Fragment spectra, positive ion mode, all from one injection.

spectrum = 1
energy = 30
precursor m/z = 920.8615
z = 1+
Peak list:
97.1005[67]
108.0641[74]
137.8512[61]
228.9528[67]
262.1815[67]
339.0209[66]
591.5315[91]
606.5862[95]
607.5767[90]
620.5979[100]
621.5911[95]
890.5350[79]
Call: The ion is C58H114NO6+. A better scan would help confirm this. The spectrum may be mixed. Retention 21.8 min.

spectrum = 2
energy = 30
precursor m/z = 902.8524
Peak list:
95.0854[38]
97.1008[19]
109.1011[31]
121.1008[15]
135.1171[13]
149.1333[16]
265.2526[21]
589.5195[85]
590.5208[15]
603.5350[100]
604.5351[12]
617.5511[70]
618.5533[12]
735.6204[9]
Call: Best ion formula, uncertain: C58H112NO5+. The spectrum may be mixed. Retention 21.8 min.

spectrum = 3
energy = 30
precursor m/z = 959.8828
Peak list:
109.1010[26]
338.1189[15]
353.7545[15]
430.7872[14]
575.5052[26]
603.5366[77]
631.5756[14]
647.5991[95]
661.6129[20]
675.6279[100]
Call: Best ion formula, uncertain: C61H116NO6+. What was isolated is the M+1 isotope of that ion. Retention 21.8 min.

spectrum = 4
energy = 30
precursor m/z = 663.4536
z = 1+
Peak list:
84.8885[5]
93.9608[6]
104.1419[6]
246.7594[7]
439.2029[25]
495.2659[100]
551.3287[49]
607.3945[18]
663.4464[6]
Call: Fragments: 551.3287 C34H48O4P+, 495.2659 C30H40O4P+, 439.2029 C26H32O4P+. Likely Tris(2,4-di-tert-butylphenyl)phosphate, CC(C)(C)c1ccc(OP(=O)(Oc2ccc(C(C)(C)C)cc2C(C)(C)C)Oc2ccc(C(C)(C)C)cc2C(C)(C)C)c(C(C)(C)C)c1 (C42H63O4P, [M+H]+). Likely class: Organic phosphoric acids and derivatives. Estimated probability 0.79. Retention 21.8 min.
Structure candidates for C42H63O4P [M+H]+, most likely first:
  0.79 Tris(2,4-di-tert-butylphenyl)phosphate, CC(C)(C)c1ccc(OP(=O)(Oc2ccc(C(C)(C)C)cc2C(C)(C)C)Oc2ccc(C(C)(C)C)cc2C(C)(C)C)c(C(C)(C)C)c1
  0.04 tris(3,5-ditert-butylphenyl) phosphate, CC(C)(C)c1cc(OP(=O)(Oc2cc(C(C)(C)C)cc(C(C)(C)C)c2)Oc2cc(C(C)(C)C)cc(C(C)(C)C)c2)cc(C(C)(C)C)c1
  0.17 other

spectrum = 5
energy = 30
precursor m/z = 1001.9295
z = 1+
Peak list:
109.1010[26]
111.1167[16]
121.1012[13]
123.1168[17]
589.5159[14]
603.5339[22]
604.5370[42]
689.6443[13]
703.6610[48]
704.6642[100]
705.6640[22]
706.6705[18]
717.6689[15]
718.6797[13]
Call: The ion is C64H122NO6+. What was isolated is the M+1 isotope of that ion. Retention 21.8 min.

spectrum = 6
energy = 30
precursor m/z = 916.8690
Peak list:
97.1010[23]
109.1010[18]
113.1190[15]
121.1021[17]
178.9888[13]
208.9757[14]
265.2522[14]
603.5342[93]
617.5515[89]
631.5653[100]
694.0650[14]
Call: Ion C59H114NO5+, likely [M+NH4]+ of C59H110O5; structure open. Estimated probability 0.71. The spectrum may be mixed. Retention 21.8 min.

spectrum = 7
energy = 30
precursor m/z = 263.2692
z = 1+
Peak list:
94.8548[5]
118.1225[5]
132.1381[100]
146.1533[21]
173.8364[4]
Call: Best ion formula, uncertain: C14H35N2O2+. A better scan would help confirm this. Estimated probability 0.73. Retention 21.8 min.

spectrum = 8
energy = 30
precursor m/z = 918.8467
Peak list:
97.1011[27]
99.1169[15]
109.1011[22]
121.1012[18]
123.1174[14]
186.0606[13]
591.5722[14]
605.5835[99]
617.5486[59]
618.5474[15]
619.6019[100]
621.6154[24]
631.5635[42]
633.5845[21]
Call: Best ion formula, uncertain: C58H112NO6+. The spectrum may be mixed. Retention 21.8 min.

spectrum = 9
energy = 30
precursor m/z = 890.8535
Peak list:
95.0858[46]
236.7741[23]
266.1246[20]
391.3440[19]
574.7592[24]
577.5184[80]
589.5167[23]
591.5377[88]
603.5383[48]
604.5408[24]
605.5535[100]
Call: Best ion formula, uncertain: C57H112NO5+. The spectrum may be mixed. Retention 21.8 min.

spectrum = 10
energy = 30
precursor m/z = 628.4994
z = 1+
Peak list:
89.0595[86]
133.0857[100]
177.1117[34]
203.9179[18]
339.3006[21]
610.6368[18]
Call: Fragment formulas: 177.1117 C8H17O4+, 133.0857 C6H13O3+, 89.0595 C4H9O2+. Tentatively CCCCCCCCCCCCCCOCCOCCOCCOCCOCCOCCOCCOCCOCCO or a related isomer (C32H66O10, [M+NH4]+). Likely class: Organooxygen compounds. Estimated probability 0.63. Retention 21.8 min.
Structure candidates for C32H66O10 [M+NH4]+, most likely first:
  0.63 CCCCCCCCCCCCCCOCCOCCOCCOCCOCCOCCOCCOCCOCCO
  0.37 other

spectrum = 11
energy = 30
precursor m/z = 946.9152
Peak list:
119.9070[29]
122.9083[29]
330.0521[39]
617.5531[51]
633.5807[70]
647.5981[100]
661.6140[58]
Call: Best ion formula, uncertain: C61H120NO5+. A better scan would help confirm this. The spectrum may be mixed. Retention 21.8 min.

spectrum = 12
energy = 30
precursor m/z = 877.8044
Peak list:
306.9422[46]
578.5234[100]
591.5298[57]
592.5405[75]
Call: Best ion formula, uncertain: C55H106NO6+. What was isolated is the M+1 isotope of that ion. Retention 21.8 min.

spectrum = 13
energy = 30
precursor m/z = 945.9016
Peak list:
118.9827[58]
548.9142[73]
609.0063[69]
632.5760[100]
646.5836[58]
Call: Best ion formula, uncertain: C61H118NO5+. What was isolated is the M+1 isotope of that ion. The spectrum may be mixed. Retention 21.8 min.

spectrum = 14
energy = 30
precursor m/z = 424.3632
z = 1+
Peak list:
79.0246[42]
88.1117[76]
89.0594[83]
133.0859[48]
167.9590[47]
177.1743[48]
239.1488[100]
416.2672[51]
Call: Best ion formula, uncertain: C22H50NO6+. Estimated probability 0.75. Retention 21.8 min.

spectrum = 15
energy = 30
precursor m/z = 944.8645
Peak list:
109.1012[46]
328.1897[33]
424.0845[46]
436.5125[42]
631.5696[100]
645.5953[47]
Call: Main product ions: 328.1897 C20H26NO3+, 109.1012 C8H13+. Best ion formula, uncertain: C60H114NO6+. Retention 21.8 min.

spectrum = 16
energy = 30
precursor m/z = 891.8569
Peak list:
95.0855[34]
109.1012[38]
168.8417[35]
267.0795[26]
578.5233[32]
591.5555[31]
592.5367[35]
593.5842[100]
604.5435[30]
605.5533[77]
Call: Best ion formula, uncertain: C57H112NO5+. What was isolated is the M+1 isotope of that ion. The spectrum may be mixed. Retention 21.8 min.

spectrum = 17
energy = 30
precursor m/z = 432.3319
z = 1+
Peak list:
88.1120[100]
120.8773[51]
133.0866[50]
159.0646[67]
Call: Best ion formula, uncertain: C23H46NO6+. A better scan would help confirm this. Estimated probability 0.88. Retention 21.8 min.

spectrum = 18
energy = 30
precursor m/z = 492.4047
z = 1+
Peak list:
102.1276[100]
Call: Best ion formula, uncertain: C30H54NO4+. Estimated probability 0.69. Retention 21.8 min.

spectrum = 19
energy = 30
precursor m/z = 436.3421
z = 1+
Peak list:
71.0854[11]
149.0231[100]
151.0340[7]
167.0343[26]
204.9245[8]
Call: Assigned ions: 167.0343 C8H7O4+, 149.0231 C8H5O3+, 71.0854 C5H11+. Ion C26H46NO4+, likely [M+NH4]+ of C26H42O4; structure open. Likely class: Benzene and substituted derivatives. Estimated probability 0.93. Retention 21.8 min.
Structure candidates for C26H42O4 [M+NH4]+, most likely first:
  0.11 Dinonyl phthalate, CCCCCCCCCOC(=O)c1ccccc1C(=O)OCCCCCCCCC
  0.05 Octyl decyl phthalate, CCCCCCCCCCOC(=O)c1ccccc1C(=O)OCCCCCCCC
  0.04 1-O-heptyl 2-O-undecyl benzene-1,2-dicarboxylate, CCCCCCCCCCCOC(=O)c1ccccc1C(=O)OCCCCCCC
  0.03 bis(2-ethylheptyl) benzene-1,2-dicarboxylate, CCCCCC(CC)COC(=O)c1ccccc1C(=O)OCC(CC)CCCCC
  0.77 other

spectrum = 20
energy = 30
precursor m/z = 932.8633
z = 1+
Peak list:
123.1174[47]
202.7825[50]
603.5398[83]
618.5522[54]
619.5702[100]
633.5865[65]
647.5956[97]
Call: The ion is C59H114NO6+. A better scan would help confirm this. Retention 21.8 min.

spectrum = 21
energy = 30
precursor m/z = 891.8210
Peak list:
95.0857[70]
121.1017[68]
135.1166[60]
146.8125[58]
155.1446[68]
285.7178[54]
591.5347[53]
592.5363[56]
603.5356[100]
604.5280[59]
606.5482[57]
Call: The ion is C56H108NO6+. What was isolated is the M+1 isotope of that ion. Retention 21.8 min.

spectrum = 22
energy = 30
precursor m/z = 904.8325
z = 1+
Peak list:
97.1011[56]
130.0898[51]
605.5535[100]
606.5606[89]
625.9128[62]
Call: Best ion formula, uncertain: C57H110NO6+. Retention 21.8 min.

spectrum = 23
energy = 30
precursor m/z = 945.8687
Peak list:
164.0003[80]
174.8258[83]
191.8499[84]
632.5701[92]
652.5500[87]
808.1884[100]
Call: Best ion formula, uncertain: C60H114NO6+. What was isolated is the M+1 isotope of that ion. The spectrum may be mixed. Retention 21.8 min.

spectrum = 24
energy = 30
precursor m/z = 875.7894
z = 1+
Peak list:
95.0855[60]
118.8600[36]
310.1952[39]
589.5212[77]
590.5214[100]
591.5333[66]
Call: The ion is C55H104NO6+. What was isolated is the M+1 isotope of that ion. Retention 21.8 min.

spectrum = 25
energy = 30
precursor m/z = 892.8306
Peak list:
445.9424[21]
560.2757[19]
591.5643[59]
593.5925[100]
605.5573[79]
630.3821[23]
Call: Best ion formula, uncertain: C56H110NO6+. A better scan would help confirm this. The spectrum may be mixed. Retention 21.8 min.

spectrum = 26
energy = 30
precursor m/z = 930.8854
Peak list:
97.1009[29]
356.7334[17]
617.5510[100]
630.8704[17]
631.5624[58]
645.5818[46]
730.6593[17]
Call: Peaks explained: 645.5818 C42H77O4+, 617.5510 C40H73O4+, 97.1009 C7H13+. Best ion formula, uncertain: C60H116NO5+. The spectrum may be mixed. Retention 21.8 min.

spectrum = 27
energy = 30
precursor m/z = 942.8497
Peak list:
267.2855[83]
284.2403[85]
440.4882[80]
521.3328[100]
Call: Best ion formula, uncertain: C60H112NO6+. A better scan would help confirm this. Much of the strong signal is not assigned to this ion. Retention 21.9 min.

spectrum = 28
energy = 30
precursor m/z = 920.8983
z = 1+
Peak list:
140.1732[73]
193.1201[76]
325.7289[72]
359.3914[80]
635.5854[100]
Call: Best ion formula, uncertain: C59H118NO5+. A better scan would help confirm this. Much of the strong signal is not assigned to this ion. Retention 21.9 min.

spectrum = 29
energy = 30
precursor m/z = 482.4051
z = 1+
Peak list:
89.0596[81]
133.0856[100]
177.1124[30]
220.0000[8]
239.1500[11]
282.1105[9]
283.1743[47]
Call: Ion C25H56NO7+, likely [M+NH4]+ of C25H52O7; structure open. Likely class: Organooxygen compounds. Estimated probability 0.88. Retention 21.9 min.
Structure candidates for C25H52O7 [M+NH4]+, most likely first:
  0.27 CCCCCCCCCCCCCOCCOCCOCCOCCOCCOCCO
  0.08 CCCCCCCCCCCC(C)OCCOCCOCCOCCOCCOCCO (in silico)
  0.65 other

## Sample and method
Acquired on: Thermo Orbitrap ID-X Tribrid
Sample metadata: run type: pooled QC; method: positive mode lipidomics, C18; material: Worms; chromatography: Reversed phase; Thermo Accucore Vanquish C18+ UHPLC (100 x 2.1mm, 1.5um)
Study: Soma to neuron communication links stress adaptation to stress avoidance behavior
